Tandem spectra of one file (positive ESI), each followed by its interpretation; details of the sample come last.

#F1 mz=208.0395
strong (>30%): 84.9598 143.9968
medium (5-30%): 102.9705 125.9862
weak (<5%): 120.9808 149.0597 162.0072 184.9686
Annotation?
Likely calcium adduct ion: CaC7H10N3O2+. RT = 0.7 min

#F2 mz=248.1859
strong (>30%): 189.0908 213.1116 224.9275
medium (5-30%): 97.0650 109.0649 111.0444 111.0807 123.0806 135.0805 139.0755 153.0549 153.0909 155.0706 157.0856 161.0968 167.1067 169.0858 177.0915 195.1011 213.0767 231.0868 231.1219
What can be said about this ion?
Best ion formula, uncertain: C12H26NO4+. This spectrum alone may not be enough to confirm it. Some main peaks are unassigned, so the spectrum may be mixed. RT = 3.2 min

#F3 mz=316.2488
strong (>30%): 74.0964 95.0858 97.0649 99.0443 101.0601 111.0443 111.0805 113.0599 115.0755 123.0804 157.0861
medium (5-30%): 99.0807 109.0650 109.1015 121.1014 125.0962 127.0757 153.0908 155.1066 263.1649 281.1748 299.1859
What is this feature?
Best ion formula, uncertain: C17H34NO4+. RT = 5.7 min.
Fragment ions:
- 74.0964 = C4H12N+
- 95.0858 = C7H11+
- 97.0649 = C6H9O+
- 99.0443 = C5H7O2+
- 99.0807 = C6H11O+
- 101.0601 = C5H9O2+
- 109.0650 = C7H9O+
- 109.1015 = C8H13+
- 111.0443 = C6H7O2+
- 111.0805 = C7H11O+
- 113.0599 = C6H9O2+
- 115.0755 = C6H11O2+
- 121.1014 = C9H13+
- 123.0804 = C8H11O+
- 125.0962 = C8H13O+
- 127.0757 = C7H11O2+
- 153.0908 = C9H13O2+
- 155.1066 = C9H15O2+
- 157.0861 = C8H13O3+

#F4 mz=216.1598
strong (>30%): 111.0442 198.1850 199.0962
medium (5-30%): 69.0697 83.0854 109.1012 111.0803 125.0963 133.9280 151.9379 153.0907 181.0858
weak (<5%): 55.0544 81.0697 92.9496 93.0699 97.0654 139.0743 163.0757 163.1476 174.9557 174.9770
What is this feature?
Best ion formula, uncertain: C11H22NO3+. Some main peaks are unassigned, so the spectrum may be mixed. RT = 3.9 min

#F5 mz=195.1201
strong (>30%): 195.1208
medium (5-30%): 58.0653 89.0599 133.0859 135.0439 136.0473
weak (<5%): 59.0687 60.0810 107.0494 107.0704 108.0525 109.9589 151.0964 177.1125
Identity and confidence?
Likely formula C11H16NO2 ([M]+, ion C11H16NO2+). The selected precursor is its M+1 isotope peak. RT = 0.5 min

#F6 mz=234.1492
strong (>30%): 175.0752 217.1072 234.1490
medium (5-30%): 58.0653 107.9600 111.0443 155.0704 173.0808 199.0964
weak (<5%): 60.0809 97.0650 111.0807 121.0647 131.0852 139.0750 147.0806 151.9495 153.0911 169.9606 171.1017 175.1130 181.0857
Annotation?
Best ion formula, uncertain: C14H20NO2+. RT = 3.1 min.
Fragment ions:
- 58.0653 = C3H8N+
- 111.0443 = C6H7O2+
- 175.0752 = C11H11O2+ (C3H9N lost)
- 234.1490 = C14H20NO2+ precursor

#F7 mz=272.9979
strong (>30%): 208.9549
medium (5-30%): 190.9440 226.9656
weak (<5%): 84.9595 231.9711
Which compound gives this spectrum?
Likely inorganic or metal-containing ion. RT = 0.7 min

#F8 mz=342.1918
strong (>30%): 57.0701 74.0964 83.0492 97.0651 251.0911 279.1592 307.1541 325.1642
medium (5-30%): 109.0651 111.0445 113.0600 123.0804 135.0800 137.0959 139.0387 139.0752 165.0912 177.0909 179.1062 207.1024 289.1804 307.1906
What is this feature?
Best ion formula, uncertain: C17H28NO6+. RT = 5.5 min.
Fragment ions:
- 57.0701 = C4H9+
- 74.0964 = C4H12N+
- 83.0492 = C5H7O+
- 97.0651 = C6H9O+
- 109.0651 = C7H9O+
- 111.0445 = C6H7O2+
- 113.0600 = C6H9O2+
- 123.0804 = C8H11O+
- 135.0800 = C9H11O+
- 137.0959 = C9H13O+
- 139.0387 = C7H7O3+
- 139.0752 = C8H11O2+
- 165.0912 = C10H13O2+
- 177.0909 = C11H13O2+
- 179.1062 = C11H15O2+
- 207.1024 = C12H15O3+
- 279.1592 = C16H23O4+ (CH5NO2 lost)
- 307.1541 = C17H23O5+ (H2O + NH3 lost)
- 325.1642 = C17H25O6+ (NH3 lost)

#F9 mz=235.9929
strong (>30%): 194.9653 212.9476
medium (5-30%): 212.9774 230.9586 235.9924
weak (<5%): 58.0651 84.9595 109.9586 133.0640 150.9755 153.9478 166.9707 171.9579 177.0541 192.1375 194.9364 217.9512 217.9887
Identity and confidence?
Likely inorganic or metal-containing ion. RT = 0.7 min

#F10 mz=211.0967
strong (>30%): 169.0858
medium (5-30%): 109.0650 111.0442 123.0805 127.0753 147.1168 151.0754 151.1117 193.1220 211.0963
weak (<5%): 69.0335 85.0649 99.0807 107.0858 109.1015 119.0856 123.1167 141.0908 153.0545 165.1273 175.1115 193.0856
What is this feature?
Likely formula C11H14O4 ([M+H]+, ion C11H15O4+). RT = 4.0 min.
Fragment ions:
- 109.0650 = C7H9O+
- 111.0442 = C6H7O2+
- 123.0805 = C8H11O+ (C3H4O3 lost)
- 127.0753 = C7H11O2+ (C4H4O2 lost)
- 151.0754 = C9H11O2+ (C2H4O2 lost)
- 169.0858 = C9H13O3+ (C2H2O lost)
- 211.0963 = C11H15O4+ precursor

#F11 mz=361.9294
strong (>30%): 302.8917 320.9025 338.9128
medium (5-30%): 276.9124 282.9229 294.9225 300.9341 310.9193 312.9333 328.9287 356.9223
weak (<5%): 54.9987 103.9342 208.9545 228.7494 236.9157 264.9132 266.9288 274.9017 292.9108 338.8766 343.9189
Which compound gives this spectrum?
Likely inorganic or metal-containing ion. RT = 0.7 min

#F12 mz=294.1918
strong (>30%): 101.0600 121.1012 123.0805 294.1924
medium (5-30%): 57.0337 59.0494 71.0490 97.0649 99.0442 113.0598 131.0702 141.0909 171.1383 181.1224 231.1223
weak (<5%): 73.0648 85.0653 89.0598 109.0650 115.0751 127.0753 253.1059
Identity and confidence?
Likely formula C13H24O6 ([M+NH4]+, ion C13H28NO6+). RT = 3.8 min.
Fragment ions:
- 57.0337 = C3H5O+
- 59.0494 = C3H7O+
- 71.0490 = C4H7O+
- 73.0648 = C4H9O+
- 97.0649 = C6H9O+
- 99.0442 = C5H7O2+
- 101.0600 = C5H9O2+
- 113.0598 = C6H9O2+
- 121.1012 = C9H13+
- 123.0805 = C8H11O+
- 131.0702 = C6H11O3+
- 141.0909 = C8H13O2+
- 171.1383 = C10H19O2+
- 181.1224 = C11H17O2+
- 231.1223 = C11H19O5+ (C2H9NO lost)
- 294.1924 = C13H28NO6+ precursor

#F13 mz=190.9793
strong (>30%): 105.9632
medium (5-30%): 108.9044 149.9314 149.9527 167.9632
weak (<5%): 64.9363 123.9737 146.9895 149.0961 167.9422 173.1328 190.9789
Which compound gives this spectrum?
Likely inorganic or metal-containing ion. RT = 5.1 min

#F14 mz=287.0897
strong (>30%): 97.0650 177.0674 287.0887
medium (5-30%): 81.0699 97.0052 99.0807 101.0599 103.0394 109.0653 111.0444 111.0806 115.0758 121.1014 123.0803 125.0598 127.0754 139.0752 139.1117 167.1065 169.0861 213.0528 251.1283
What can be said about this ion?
Small ions: 121.1014 C9H13+, 103.0394 C4H7O3+, 81.0699 C6H9+. Ranked ion formulas (unconfirmed): C14H16NaO5+, score 0.13. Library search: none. RT = 3.6 min

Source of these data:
Organism listed for the study: Cyanobacteria
Mass spectrometer: Q Exactive
Preparation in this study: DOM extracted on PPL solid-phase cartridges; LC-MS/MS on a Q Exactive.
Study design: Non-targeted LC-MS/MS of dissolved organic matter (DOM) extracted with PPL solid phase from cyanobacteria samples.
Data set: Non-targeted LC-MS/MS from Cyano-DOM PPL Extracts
